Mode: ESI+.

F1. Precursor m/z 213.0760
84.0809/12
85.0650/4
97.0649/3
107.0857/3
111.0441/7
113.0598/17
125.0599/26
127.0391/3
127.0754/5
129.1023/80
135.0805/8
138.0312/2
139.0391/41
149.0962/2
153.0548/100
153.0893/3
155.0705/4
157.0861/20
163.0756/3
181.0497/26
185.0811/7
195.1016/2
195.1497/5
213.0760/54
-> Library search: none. No confident formula. Neutral losses: CH4O to 181.0497, C2H4O2 to 153.0548. Fragments with one fitting formula: 157.0861 C8H13O3+, 153.0548 C8H9O3+, 139.0391 C7H7O3+, 135.0805 C9H11O+, 125.0599 C7H9O2+, 113.0598 C6H9O2+, 111.0441 C6H7O2+. Retention time: 4.5 min.

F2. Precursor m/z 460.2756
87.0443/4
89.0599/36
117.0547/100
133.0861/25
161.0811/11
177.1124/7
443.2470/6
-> Likely COC(=O)COCCOCCOCCOCCOCCOCCOCCOCCO (C19H38O11, [M+NH4]+). Confidence 0.74. Retention time: 4.6 min.
Ranked candidates for C19H38O11 [M+NH4]+: COC(=O)COCCOCCOCCOCCOCCOCCOCCOCCO, p=74%; O=C(O)CCOCCOCCOCCOCCOCCOCCOCCOCCO, p=5%; other, p=21%
Peak formulas, by exact mass: 177.1124 C8H17O4+; 161.0811 C7H13O4+; 133.0861 C6H13O3+; 117.0547 C5H9O3+; 89.0599 C4H9O2+

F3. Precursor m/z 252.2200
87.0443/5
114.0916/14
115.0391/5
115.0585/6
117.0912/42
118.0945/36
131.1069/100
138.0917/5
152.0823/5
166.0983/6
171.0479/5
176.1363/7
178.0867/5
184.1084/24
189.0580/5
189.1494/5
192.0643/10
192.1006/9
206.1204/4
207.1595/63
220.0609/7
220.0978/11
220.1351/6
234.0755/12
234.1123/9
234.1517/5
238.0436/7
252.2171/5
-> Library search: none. No confident formula. Retention time: 4.5 min.

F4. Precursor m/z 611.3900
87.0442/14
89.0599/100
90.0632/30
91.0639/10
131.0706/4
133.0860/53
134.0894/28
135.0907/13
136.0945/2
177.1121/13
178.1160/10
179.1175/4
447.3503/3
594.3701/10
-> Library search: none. No confident formula. Fragments with one fitting formula: 133.0860 C6H13O3+, 89.0599 C4H9O2+, 87.0442 C4H7O2+. Retention time: 4.6 min.

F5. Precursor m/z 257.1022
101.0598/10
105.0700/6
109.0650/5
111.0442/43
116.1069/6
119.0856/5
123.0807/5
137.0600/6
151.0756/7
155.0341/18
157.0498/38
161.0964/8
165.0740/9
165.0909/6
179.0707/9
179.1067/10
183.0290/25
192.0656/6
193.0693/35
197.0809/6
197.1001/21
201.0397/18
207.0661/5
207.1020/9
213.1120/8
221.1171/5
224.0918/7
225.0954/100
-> Ion formula probably C12H17O6+. Confidence 0.72. Retention time: 4.7 min.
Peak formulas, by exact mass: 213.1120 C11H17O4+ loss of CO2; 207.0661 C11H11O4+ loss of CH6O2; 201.0397 C8H9O6+ loss of C4H8; 197.0809 C10H13O4+ loss of C2H4O2; 183.0290 C8H7O5+ loss of C4H10O; 179.1067 C11H15O2+ loss of CH2O4; 179.0707 C10H11O3+ loss of C2H6O3; 165.0909 C10H13O2+ loss of C2H4O4; 161.0964 C11H13O+ loss of CH4O5; 157.0498 C7H9O4+; 155.0341 C7H7O4+; 151.0756 C9H11O2+; 137.0600 C8H9O2+; 123.0807 C8H11O+; 119.0856 C9H11+; 111.0442 C6H7O2+; 109.0650 C7H9O+; 105.0700 C8H9+; 101.0598 C5H9O2+

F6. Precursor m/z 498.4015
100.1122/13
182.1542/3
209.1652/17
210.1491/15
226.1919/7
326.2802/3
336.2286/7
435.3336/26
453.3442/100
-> Ion formula probably C25H56NO8+. This spectrum alone may not be enough to confirm it. Retention time: 4.7 min.

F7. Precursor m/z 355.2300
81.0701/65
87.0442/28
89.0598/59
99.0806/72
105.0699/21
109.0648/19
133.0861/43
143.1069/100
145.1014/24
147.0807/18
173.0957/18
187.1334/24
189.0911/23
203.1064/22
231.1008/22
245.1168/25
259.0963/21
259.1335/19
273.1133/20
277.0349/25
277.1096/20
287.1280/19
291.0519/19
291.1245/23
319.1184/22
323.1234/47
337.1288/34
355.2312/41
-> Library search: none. No confident formula. Fragments with one fitting formula: 143.1069 C8H15O2+, 133.0861 C6H13O3+, 109.0648 C7H9O+, 105.0699 C8H9+, 99.0806 C6H11O+, 89.0598 C4H9O2+, 87.0442 C4H7O2+, 81.0701 C6H9+. Retention time: 4.5 min.

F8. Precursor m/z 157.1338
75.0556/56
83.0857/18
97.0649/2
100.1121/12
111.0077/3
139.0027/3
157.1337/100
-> Tentatively 1-cyclohexyl-3-methylurea, CNC(=O)NC1CCCCC1 (C8H16N2O, [M+H]+). Confidence 0.61. Retention time: 4.6 min.
Ranked candidates for C8H16N2O [M+H]+: 1-cyclohexyl-3-methylurea, CNC(=O)NC1CCCCC1, p=61%; other, p=39%
Peak formulas, by exact mass: 157.1337 C8H17N2O+ precursor; 100.1121 C6H14N+ loss of C2H3NO; 83.0857 C6H11+ loss of C2H6N2O; 75.0556 C2H7N2O+ loss of C6H10

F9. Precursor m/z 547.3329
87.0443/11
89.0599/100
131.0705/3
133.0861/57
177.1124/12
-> Likely dodecaethylene glycol, OCCOCCOCCOCCOCCOCCOCCOCCOCCOCCOCCOCCO (C24H50O13, [M+H]+). Likely class: Organooxygen compounds. Confidence 0.84. Retention time: 4.4 min.
Ranked candidates for C24H50O13 [M+H]+: dodecaethylene glycol, OCCOCCOCCOCCOCCOCCOCCOCCOCCOCCOCCOCCO, p=84%; other, p=16%
Peak formulas, by exact mass: 177.1124 C8H17O4+; 133.0861 C6H13O3+; 89.0599 C4H9O2+; 87.0443 C4H7O2+

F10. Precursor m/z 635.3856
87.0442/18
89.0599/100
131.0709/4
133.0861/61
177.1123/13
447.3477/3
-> Likely HO-PEG14-OH, OCCOCCOCCOCCOCCOCCOCCOCCOCCOCCOCCOCCOCCOCCO (C28H58O15, [M+H]+). Likely class: Organooxygen compounds. Confidence 0.83. Retention time: 4.7 min.
Ranked candidates for C28H58O15 [M+H]+: HO-PEG14-OH, OCCOCCOCCOCCOCCOCCOCCOCCOCCOCCOCCOCCOCCOCCO, p=83%; other, p=17%
Peak formulas, by exact mass: 177.1123 C8H17O4+; 133.0861 C6H13O3+; 131.0709 C6H11O3+; 89.0599 C4H9O2+; 87.0442 C4H7O2+

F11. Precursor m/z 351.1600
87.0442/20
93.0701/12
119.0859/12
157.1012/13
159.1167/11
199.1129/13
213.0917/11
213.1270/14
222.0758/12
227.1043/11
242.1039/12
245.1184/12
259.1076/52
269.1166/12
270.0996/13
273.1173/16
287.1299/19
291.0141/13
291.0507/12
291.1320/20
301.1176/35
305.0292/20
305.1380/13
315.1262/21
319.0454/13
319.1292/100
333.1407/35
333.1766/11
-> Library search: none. No confident formula. Fragments with one fitting formula: 159.1167 C12H15+, 157.1012 C12H13+, 119.0859 C9H11+, 93.0701 C7H9+, 87.0442 C4H7O2+. Retention time: 4.5 min.

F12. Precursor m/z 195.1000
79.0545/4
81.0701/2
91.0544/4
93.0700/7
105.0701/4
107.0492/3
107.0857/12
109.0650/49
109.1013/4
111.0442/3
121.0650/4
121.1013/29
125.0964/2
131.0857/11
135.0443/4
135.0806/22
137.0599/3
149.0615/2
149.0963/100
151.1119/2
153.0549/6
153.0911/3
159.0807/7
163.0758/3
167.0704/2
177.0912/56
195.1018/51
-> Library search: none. No confident formula. Fragments with one fitting formula: 153.0549 C8H9O3+, 149.0963 C10H13O+, 135.0806 C9H11O+, 121.1013 C9H13+, 109.0650 C7H9O+, 107.0857 C8H11+, 93.0700 C7H9+. Retention time: 4.5 min.

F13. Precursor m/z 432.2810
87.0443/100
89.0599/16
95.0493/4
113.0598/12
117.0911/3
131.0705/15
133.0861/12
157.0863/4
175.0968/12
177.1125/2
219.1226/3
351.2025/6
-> Likely Nonaethylene glycol, OCCOCCOCCOCCOCCOCCOCCOCCOCCO (C18H38O10, [M+NH4]+). Likely class: Organooxygen compounds. Confidence 0.79. Retention time: 4.5 min.
Ranked candidates for C18H38O10 [M+NH4]+: Nonaethylene glycol, OCCOCCOCCOCCOCCOCCOCCOCCOCCO, p=79%; other, p=21%
Peak formulas, by exact mass: 351.2025 C16H31O8+ loss of C2H11NO2; 175.0968 C8H15O4+; 157.0863 C8H13O3+; 133.0861 C6H13O3+; 131.0705 C6H11O3+; 113.0598 C6H9O2+; 89.0599 C4H9O2+; 87.0443 C4H7O2+

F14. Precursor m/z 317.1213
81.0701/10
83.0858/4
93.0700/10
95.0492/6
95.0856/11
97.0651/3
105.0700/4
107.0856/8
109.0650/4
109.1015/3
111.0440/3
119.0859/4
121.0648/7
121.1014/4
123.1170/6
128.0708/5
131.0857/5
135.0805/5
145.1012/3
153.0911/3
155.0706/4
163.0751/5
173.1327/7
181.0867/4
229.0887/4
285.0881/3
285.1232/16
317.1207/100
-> C12H22NaO8+; most likely C12H22O8 as [M+Na]+. No structure assigned. Another ion of the same compound would help confirm this. Confidence 0.76. Retention time: 4.5 min.
Peak formulas, by exact mass: 317.1207 C12H22NaO8+ precursor; 181.0867 C10H13O3+; 163.0751 C10H11O2+; 155.0706 C8H11O3+; 153.0911 C9H13O2+; 135.0805 C9H11O+; 123.1170 C9H15+; 121.1014 C9H13+; 121.0648 C8H9O+; 119.0859 C9H11+; 111.0440 C6H7O2+; 109.1015 C8H13+; 109.0650 C7H9O+; 107.0856 C8H11+; 105.0700 C8H9+; 97.0651 C6H9O+; 95.0856 C7H11+; 95.0492 C6H7O+; 93.0700 C7H9+; 83.0858 C6H11+; 81.0701 C6H9+

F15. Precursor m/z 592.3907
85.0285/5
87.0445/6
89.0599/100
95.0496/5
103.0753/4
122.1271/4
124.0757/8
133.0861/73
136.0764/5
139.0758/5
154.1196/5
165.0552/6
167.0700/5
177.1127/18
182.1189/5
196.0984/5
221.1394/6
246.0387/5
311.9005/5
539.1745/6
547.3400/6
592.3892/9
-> C26H58NO13+; most likely C26H54O13 as [M+NH4]+. No structure assigned. Likely class: Organooxygen compounds. Confidence 0.74. Retention time: 4.5 min.
Ranked candidates for C26H54O13 [M+NH4]+: CCOCCOCCOCCOCCOCCOCCOCCOCCOCCOCCOCCOCCO, p=30%; OCCOCCOCCOCCOCCOCCCCOCCOCCOCCOCCOCCOCCO, p=5%; other, p=65%
Peak formulas, by exact mass: 592.3892 C26H58NO13+ precursor; 221.1394 C10H21O5+; 177.1127 C8H17O4+; 167.0700 C9H11O3+; 165.0552 C9H9O3+; 139.0758 C8H11O2+; 133.0861 C6H13O3+; 103.0753 C5H11O2+; 95.0496 C6H7O+; 89.0599 C4H9O2+; 87.0445 C4H7O2+; 85.0285 C4H5O2+

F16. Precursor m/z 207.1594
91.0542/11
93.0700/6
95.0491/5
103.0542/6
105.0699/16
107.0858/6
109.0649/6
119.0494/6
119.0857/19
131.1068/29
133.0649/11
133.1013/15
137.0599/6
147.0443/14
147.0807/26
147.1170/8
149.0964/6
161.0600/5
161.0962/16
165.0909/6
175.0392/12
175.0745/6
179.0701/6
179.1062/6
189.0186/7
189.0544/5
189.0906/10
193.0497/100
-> The ion is C10H23O4+. A better scan would help confirm this. Much of the strong signal is not assigned to this ion. Retention time: 4.7 min.

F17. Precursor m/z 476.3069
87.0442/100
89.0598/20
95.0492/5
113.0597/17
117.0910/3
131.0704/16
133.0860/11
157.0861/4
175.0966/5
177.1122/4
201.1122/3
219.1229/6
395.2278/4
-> Likely decaethylene glycol, OCCOCCOCCOCCOCCOCCOCCOCCOCCOCCO (C20H42O11, [M+NH4]+). Likely class: Organooxygen compounds. Confidence 0.73. Retention time: 4.7 min.
Ranked candidates for C20H42O11 [M+NH4]+: decaethylene glycol, OCCOCCOCCOCCOCCOCCOCCOCCOCCOCCO, p=73%; COC(COCCOCCOCCOCCOCCOCCOCCOCCO)OC, p=3%; other, p=24%
Peak formulas, by exact mass: 395.2278 C18H35O9+ loss of C2H11NO2; 219.1229 C10H19O5+; 175.0966 C8H15O4+; 133.0860 C6H13O3+; 131.0704 C6H11O3+; 113.0597 C6H9O2+; 95.0492 C6H7O+; 89.0598 C4H9O2+; 87.0442 C4H7O2+

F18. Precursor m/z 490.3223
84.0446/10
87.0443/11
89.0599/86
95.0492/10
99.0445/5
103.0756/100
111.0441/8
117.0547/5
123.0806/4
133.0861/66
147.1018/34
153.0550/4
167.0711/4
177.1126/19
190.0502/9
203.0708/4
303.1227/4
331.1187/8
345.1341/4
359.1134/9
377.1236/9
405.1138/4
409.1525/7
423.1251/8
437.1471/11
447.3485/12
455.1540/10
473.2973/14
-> Likely COCCOCCOCCOCCOCCOCCOCCOCCOCCOCCO (C21H44O11, [M+NH4]+). Likely class: Organooxygen compounds. Confidence 0.71. Retention time: 4.7 min.
Ranked candidates for C21H44O11 [M+NH4]+: COCCOCCOCCOCCOCCOCCOCCOCCOCCOCCO, p=71%; other, p=29%
Peak formulas, by exact mass: 473.2973 C21H45O11+ loss of NH3; 203.0708 C12H11O3+; 190.0502 C10H8NO3+; 177.1126 C8H17O4+; 167.0711 C9H11O3+; 153.0550 C8H9O3+; 147.1018 C7H15O3+; 133.0861 C6H13O3+; 123.0806 C8H11O+; 117.0547 C5H9O3+; 111.0441 C6H7O2+; 103.0756 C5H11O2+; 99.0445 C5H7O2+; 95.0492 C6H7O+; 89.0599 C4H9O2+; 87.0443 C4H7O2+

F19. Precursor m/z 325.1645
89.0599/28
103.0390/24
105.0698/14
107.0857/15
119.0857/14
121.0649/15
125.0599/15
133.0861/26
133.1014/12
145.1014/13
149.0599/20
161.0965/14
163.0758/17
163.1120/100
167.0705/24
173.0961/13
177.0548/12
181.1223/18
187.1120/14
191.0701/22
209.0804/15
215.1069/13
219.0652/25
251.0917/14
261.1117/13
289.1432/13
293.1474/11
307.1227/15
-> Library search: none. Tentative formulas, best first: C17H25O6+ (86% of fragment height). Neutral losses: 2 H2O to 289.1432, C6H10O5 to 163.1120. Fragments with one fitting formula: 167.0705 C9H11O3+, 163.1120 C11H15O+, 133.1014 C10H13+, 133.0861 C6H13O3+, 125.0599 C7H9O2+, 121.0649 C8H9O+, 119.0857 C9H11+, 107.0857 C8H11+, 105.0698 C8H9+, 103.0390 C4H7O3+, 89.0599 C4H9O2+. Retention time: 4.5 min.

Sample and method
Source given for the study: environmental samples
Mass spectrometer: Q Exactive
Extract: solid-phase extraction (PPL)
Material: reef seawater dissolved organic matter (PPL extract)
Setting: coral reef, Moorea
Title: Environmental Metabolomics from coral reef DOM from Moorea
